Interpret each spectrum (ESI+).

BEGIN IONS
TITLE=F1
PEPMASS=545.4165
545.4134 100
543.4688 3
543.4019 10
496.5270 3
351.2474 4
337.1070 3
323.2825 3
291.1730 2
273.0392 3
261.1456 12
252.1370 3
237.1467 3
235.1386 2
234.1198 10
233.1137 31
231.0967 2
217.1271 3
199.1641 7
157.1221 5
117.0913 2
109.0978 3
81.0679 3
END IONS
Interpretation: By mass alone: 157.1221 C9H17O2+, 117.0913 C6H13O2+. Retention 9.2 min.

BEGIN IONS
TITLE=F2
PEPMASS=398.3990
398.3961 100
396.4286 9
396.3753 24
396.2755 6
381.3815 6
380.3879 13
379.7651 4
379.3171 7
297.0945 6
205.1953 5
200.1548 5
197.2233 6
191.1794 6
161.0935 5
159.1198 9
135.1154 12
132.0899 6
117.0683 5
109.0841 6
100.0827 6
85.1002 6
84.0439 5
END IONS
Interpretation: Tentative composition C25H52NO2+. Retention 9.3 min.

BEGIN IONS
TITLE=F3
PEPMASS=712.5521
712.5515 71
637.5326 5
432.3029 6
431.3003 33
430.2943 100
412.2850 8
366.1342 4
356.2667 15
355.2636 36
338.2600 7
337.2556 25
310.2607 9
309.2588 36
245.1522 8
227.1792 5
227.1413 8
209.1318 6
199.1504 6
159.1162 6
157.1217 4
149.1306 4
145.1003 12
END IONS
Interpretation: C44H74NO6+; most likely C44H73NO6 as [M+H]+. No structure assigned. Retention 9.3 min.

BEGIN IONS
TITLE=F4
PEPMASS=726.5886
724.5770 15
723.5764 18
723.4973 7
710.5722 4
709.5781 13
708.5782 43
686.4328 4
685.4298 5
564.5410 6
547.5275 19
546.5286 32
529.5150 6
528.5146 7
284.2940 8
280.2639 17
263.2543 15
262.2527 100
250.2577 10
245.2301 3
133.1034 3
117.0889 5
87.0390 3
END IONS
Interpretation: The ion is C42H80NO8+. A better scan would help confirm this. Retention 9.3 min.

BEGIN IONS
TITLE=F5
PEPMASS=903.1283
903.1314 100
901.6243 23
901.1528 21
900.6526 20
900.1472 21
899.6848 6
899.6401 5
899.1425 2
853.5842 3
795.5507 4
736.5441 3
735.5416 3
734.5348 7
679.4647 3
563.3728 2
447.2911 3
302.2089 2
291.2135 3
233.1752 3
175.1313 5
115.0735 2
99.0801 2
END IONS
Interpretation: By mass alone: 99.0801 C6H11O+. Retention 9.3 min.

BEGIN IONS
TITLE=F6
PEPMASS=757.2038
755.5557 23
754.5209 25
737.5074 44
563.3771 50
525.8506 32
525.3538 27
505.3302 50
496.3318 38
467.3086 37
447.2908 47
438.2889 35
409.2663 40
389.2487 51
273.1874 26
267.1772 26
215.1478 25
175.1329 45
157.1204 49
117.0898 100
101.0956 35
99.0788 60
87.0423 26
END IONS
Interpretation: By mass alone: 101.0956 C6H13O+. Retention 9.3 min.

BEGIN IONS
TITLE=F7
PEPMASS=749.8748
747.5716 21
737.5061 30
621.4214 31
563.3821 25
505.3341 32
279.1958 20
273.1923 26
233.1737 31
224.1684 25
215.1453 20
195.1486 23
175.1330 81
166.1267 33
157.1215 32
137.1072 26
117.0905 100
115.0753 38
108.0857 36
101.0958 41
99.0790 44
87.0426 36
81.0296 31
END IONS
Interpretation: By mass alone: 137.1072 C8H13N2+, 117.0905 C6H13O2+, 115.0753 C6H11O2+, 101.0958 C6H13O+. Retention 9.3 min.

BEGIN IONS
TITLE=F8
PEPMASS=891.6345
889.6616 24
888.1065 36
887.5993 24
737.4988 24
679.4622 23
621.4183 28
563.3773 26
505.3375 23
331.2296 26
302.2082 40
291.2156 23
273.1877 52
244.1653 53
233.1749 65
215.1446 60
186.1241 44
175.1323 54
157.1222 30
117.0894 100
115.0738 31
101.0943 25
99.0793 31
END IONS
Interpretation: By mass alone: 157.1222 C9H17O2+. Retention 9.3 min.

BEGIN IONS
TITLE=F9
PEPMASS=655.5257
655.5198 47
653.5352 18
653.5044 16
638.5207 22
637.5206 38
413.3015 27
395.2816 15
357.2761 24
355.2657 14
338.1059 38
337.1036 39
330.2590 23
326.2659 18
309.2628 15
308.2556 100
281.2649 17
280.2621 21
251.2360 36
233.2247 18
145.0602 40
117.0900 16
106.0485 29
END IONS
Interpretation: The ion is C37H71N2O7+. A better scan would help confirm this. Retention 9.4 min.

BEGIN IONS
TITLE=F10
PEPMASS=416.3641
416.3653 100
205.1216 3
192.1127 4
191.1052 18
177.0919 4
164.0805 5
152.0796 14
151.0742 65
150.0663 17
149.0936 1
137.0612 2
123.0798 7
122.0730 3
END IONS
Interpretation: By mass alone: 123.0798 C8H11O+. Candidate ion formulas, none certain: C24H51NO2P+, score 0.12. Retention 9.4 min.

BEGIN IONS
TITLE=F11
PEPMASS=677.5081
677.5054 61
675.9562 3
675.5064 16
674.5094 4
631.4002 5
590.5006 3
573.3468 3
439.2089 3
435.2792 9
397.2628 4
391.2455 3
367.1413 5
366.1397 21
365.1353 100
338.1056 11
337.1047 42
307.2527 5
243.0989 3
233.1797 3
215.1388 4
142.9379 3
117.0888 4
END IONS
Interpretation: Tentative composition C37H70N2NaO7+. Retention 9.4 min.

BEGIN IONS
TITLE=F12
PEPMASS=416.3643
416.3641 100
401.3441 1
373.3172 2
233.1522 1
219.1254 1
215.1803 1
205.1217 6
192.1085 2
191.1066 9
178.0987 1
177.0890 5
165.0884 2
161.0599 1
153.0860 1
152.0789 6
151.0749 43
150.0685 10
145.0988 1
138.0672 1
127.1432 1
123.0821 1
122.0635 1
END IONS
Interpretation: Candidate ion formulas, none certain: C24H51NO2P+, score 0.16. Retention 9.4 min.

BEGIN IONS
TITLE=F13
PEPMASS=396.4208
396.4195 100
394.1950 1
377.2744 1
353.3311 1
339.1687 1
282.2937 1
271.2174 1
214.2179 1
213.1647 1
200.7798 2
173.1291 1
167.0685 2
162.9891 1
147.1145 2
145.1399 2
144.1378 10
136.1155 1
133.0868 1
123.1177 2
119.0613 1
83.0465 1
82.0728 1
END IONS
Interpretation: Tentative composition C26H54NO+. A better scan would help confirm this. Retention 9.4 min.

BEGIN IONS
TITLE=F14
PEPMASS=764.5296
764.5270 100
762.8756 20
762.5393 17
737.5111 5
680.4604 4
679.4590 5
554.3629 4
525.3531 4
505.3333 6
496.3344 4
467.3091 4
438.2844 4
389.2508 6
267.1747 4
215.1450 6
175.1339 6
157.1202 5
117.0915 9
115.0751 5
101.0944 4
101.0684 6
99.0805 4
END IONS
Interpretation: By mass alone: 115.0751 C6H11O2+, 99.0805 C6H11O+. Retention 9.4 min.

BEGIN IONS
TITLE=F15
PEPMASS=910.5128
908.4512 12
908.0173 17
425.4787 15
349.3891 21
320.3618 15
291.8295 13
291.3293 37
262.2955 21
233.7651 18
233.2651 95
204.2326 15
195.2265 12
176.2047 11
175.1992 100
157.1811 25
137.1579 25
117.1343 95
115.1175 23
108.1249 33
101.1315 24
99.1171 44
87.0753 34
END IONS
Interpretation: By mass alone: 101.1315 C7H17+, 99.1171 C7H15+. Retention 9.6 min.

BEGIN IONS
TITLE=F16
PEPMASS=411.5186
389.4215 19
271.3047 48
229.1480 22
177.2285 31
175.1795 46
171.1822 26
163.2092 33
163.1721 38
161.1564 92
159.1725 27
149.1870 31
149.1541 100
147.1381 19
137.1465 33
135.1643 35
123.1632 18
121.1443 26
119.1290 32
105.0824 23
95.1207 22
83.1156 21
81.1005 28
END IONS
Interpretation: By mass alone: 147.1381 C8H19O2+, 119.1290 C4H15N4+. Retention 9.6 min.

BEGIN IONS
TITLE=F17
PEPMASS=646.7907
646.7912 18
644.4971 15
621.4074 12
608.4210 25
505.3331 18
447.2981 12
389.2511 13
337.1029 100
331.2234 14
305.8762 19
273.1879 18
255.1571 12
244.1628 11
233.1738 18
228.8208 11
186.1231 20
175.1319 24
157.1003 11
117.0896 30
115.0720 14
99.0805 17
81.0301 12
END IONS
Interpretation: By mass alone: 157.1003 C12H13+, 99.0805 C6H11O+. Retention 9.7 min.

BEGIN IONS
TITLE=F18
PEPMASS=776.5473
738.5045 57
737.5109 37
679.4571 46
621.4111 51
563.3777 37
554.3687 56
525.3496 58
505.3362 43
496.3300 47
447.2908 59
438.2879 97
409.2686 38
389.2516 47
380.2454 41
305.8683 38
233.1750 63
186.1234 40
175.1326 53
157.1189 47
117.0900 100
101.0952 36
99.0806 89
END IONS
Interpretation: By mass alone: 99.0806 C6H11O+. Retention 9.8 min.

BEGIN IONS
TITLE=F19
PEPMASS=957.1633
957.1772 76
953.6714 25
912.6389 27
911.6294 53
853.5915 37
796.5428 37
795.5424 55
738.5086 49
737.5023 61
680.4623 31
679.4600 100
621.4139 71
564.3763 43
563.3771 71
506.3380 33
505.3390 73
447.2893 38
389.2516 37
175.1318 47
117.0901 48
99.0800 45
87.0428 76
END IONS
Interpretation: By mass alone: 99.0800 C6H11O+. Retention 9.8 min.

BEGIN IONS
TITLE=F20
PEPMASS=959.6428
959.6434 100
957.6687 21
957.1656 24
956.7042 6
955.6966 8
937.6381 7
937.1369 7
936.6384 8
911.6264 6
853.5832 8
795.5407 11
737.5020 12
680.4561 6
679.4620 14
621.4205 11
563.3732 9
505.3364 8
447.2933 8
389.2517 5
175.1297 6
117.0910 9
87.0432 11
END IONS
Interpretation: By mass alone: 117.0910 C6H13O2+, 87.0432 C4H7O2+. Retention 9.9 min.

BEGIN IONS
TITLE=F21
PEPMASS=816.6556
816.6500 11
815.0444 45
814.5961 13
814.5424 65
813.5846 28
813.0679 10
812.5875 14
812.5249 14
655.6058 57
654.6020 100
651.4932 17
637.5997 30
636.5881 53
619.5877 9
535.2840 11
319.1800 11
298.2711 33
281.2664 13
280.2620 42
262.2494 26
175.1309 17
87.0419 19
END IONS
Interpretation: The ion is C46H90NO10+. A better scan would help confirm this. Retention 9.9 min.

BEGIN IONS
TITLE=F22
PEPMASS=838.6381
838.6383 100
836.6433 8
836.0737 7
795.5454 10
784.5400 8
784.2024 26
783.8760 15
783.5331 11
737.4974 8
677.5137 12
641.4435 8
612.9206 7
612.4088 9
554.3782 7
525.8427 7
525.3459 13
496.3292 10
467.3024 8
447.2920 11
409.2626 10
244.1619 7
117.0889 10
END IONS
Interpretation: The ion is C46H89NNaO10+. Another ion of the same compound would help confirm this. Retention 9.9 min.

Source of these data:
Organism or sample type: Homo sapiens
MS platform: maXis
Sample: material: feces
Project: Danone fermentation study
Tags: fecal, fermentation, fermented foods
